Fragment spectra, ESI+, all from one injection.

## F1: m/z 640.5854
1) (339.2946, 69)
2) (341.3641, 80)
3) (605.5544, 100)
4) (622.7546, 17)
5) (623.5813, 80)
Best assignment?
Ion formula C39H78NO5+; adduct and structure open. RT = 24.1 min

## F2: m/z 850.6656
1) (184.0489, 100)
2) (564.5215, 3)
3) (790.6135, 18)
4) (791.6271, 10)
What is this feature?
Ion formula probably C50H93NO7P+. A better scan would help confirm this. Estimated probability 0.81. RT = 22.8 min

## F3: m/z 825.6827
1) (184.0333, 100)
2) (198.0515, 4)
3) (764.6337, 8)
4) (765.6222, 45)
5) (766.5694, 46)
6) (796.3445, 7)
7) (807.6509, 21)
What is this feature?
Ion formula C48H94N2O6P+; adduct and structure open. A better scan would help confirm this. Much of the strong signal is not assigned to this ion. RT = 22.7 min

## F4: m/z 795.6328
1) (146.9819, 16) [C2H5NaO4P+]
2) (612.5692, 100)
3) (613.5731, 36)
4) (736.5617, 44) [C41H80NNaO6P+ loss of C3H9N]
5) (737.5654, 17)
6) (795.6359, 3) [C44H89N2NaO6P+ precursor]
Best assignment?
Ion C44H89N2NaO6P+, likely [M+Na]+ of C44H89N2O6P; structure open. Estimated probability 0.78. RT = 22.5 min

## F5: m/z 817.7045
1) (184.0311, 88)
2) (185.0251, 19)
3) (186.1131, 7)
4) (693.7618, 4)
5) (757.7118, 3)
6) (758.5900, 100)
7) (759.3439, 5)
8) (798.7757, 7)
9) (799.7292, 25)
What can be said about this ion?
Ion formula probably C47H96N2O6P+. What was isolated is the M+2 isotope of that ion. RT = 24.2 min

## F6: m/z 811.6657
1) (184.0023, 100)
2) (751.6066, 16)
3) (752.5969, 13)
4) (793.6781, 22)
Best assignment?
Ion formula probably C47H92N2O6P+. A better scan would help confirm this. RT = 22.4 min

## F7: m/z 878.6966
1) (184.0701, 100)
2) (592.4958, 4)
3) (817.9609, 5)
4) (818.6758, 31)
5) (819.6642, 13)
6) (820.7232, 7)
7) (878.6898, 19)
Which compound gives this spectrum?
Ion formula probably C52H97NO7P+. RT = 23.8 min

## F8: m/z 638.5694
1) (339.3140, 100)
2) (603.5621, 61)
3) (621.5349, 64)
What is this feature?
Ion formula C39H76NO5+; adduct and structure open. A better scan would help confirm this. RT = 23.2 min

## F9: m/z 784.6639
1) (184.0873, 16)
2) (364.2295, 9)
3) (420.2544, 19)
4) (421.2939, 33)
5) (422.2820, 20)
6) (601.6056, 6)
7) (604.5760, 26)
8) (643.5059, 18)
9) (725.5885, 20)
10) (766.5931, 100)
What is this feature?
Ion formula probably C46H90NO8+. A better scan would help confirm this. RT = 23.4 min

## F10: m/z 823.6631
1) (146.9818, 14) [C2H5NaO4P+]
2) (640.6006, 100)
3) (641.6038, 38)
4) (764.5933, 43) [C43H84NNaO6P+ loss of C3H9N]
5) (765.5962, 17)
6) (823.6672, 3) [C46H93N2NaO6P+ precursor]
What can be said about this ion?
Ion C46H93N2NaO6P+, likely [M+Na]+ of C46H93N2O6P; structure open. Estimated probability 0.89. RT = 23.6 min

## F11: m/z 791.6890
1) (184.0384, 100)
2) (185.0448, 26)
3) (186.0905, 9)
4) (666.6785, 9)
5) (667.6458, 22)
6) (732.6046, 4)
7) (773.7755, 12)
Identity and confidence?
Ion formula probably C45H94N2O6P+. What was isolated is the M+2 isotope of that ion. RT = 23.4 min

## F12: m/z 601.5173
1) (95.0852, 22) [C7H11+]
2) (97.1009, 7) [C7H13+]
3) (109.1011, 16) [C8H13+]
4) (121.1011, 12) [C9H13+]
5) (123.1168, 10) [C9H15+]
6) (135.1169, 12) [C10H15+]
7) (263.2371, 14) [C18H31O+]
8) (527.4825, 10) [C36H63O2+ loss of C3H6O2]
9) (545.4932, 16) [C36H65O3+ loss of C3H4O]
10) (601.5190, 100) [C39H69O4+ precursor]
Best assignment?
Ion formula probably C39H69O4+. Estimated probability 0.85. RT = 22.3 min

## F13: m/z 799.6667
1) (184.0280, 100) [C8H9O3P+•]
2) (739.6113, 22) [C43H84N2O5P+ loss of C3H8O]
3) (740.6002, 12)
4) (781.6782, 21)
What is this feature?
Ion C46H92N2O6P+, likely [M+H]+ of C46H91N2O6P; structure open. A better scan would help confirm this. Estimated probability 0.78. RT = 22.9 min

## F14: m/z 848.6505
1) (184.0540, 85)
2) (526.3690, 12)
3) (664.6076, 5)
4) (665.6334, 5)
5) (788.6663, 100)
6) (789.6407, 69) [C48H88NO5P+•]
Best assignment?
Ion C50H91NO7P+, likely [M+H]+ of C50H90NO7P; structure open. A better scan would help confirm this. Estimated probability 0.75. RT = 22.6 min

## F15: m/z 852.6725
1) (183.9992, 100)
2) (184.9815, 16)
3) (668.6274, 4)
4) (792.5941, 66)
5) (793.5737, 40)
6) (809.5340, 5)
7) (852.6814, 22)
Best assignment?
Ion formula probably C50H93NO7P+. What was isolated is the M+2 isotope of that ion. RT = 22.8 min

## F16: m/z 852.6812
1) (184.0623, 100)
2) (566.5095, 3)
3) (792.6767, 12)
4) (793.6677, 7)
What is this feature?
Ion formula probably C50H95NO7P+. A better scan would help confirm this. Much of the strong signal is not assigned to this ion. RT = 23.8 min

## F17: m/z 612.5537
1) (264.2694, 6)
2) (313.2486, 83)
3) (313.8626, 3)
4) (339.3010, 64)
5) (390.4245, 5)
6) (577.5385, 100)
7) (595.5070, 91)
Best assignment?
Ion formula probably C37H74NO5+. A better scan would help confirm this. RT = 23.1 min

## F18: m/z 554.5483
1) (270.2792, 24) [C17H36NO+]
2) (283.2634, 6) [C18H35O2+]
3) (288.2897, 1)
4) (298.3105, 6) [C19H40NO+]
5) (311.2944, 25) [C20H39O2+]
6) (312.2980, 1)
7) (372.3471, 1)
8) (554.5507, 100) [C35H72NO3+ precursor]
Best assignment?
Ion formula probably C35H72NO3+. A better scan would help confirm this. Estimated probability 0.88. RT = 24.1 min

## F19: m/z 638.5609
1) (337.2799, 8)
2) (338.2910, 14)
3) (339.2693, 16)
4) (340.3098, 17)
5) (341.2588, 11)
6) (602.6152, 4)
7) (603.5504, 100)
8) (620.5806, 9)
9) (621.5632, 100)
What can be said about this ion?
Ion formula probably C39H74NO5+. What was isolated is the M+2 isotope of that ion. RT = 22.3 min

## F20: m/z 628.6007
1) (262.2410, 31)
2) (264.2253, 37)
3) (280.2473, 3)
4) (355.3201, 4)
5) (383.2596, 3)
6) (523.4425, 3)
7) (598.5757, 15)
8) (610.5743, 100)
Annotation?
Ion formula C42H78NO2+; adduct and structure open. A better scan would help confirm this. RT = 23.5 min

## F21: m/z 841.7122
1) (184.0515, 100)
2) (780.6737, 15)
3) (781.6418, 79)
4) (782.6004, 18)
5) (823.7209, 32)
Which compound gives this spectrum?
Ion formula C49H98N2O6P+; adduct and structure open. A better scan would help confirm this. RT = 24.0 min

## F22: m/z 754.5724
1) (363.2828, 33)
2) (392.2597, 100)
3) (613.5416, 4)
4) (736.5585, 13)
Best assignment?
Ion formula probably C43H81NO7P+. RT = 22.2 min

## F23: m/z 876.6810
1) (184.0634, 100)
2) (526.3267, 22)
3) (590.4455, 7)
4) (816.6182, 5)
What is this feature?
Ion formula probably C52H95NO7P+. A better scan would help confirm this. RT = 23.6 min

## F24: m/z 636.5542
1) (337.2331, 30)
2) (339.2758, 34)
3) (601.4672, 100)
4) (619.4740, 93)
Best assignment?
Ion formula probably C39H74NO5+. A better scan would help confirm this. Much of the strong signal is not assigned to this ion. RT = 22.3 min

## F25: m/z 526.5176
1) (255.2325, 5) [C16H31O2+]
2) (270.2795, 43) [C17H36NO+]
3) (271.2828, 6)
4) (283.2636, 34) [C18H35O2+]
5) (284.2670, 5)
6) (288.2899, 2) [C17H38NO2+]
7) (298.3108, 6) [C19H40NO+]
8) (526.5197, 100) [C33H68NO3+ precursor]
What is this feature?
Ion formula C33H68NO3+; adduct and structure open. A better scan would help confirm this. Estimated probability 0.97. RT = 22.7 min

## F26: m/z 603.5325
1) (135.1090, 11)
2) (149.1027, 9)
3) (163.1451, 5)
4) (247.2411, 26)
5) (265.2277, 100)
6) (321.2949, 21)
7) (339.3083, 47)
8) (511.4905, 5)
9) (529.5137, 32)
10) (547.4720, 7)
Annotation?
Ion formula probably C39H71O4+. A better scan would help confirm this. Much of the strong signal is not assigned to this ion. RT = 23.2 min

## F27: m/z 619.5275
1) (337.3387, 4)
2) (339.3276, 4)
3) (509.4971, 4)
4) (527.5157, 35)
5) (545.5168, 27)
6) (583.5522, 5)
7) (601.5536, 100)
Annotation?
Likely inorganic or metal-containing ion. Estimated probability 0.80. RT = 22.3 min

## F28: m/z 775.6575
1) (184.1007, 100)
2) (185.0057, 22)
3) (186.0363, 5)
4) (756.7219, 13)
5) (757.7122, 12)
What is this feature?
Likely the lipid SM 39:1;O2 (C44H89N2O6P, [M+H]+). What was isolated is the M+2 isotope of that ion. Estimated probability 0.80. RT = 22.5 min

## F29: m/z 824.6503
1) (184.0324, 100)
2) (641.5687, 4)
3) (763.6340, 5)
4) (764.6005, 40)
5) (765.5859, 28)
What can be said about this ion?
Ion formula probably C48H91NO7P+. RT = 22.5 min

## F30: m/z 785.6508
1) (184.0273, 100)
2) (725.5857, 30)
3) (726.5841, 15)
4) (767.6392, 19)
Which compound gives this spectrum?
Ion formula probably C45H90N2O6P+. RT = 22.4 min

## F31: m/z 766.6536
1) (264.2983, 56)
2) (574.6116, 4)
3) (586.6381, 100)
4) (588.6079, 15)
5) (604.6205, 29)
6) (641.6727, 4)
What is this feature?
Ion formula probably C46H88NO7+. RT = 23.4 min

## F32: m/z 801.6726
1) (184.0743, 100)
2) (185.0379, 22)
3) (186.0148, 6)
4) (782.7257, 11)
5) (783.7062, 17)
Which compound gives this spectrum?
Ion formula probably C46H92N2O6P+. What was isolated is the M+2 isotope of that ion. RT = 22.6 min

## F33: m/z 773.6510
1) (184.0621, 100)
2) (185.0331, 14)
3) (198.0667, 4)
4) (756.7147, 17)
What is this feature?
Ion formula probably C44H90N2O6P+. RT = 22.6 min

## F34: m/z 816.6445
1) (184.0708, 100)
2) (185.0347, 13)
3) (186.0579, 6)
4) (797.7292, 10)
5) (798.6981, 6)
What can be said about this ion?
Ion formula C46H91NO8P+; adduct and structure open. RT = 22.9 min

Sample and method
Sample origin: Homo sapiens
Sample metadata: extract: modified Folch chloroform/methanol; material: plasma; method: LC-MS positive mode, Orbitrap Velos, CSH column
Title: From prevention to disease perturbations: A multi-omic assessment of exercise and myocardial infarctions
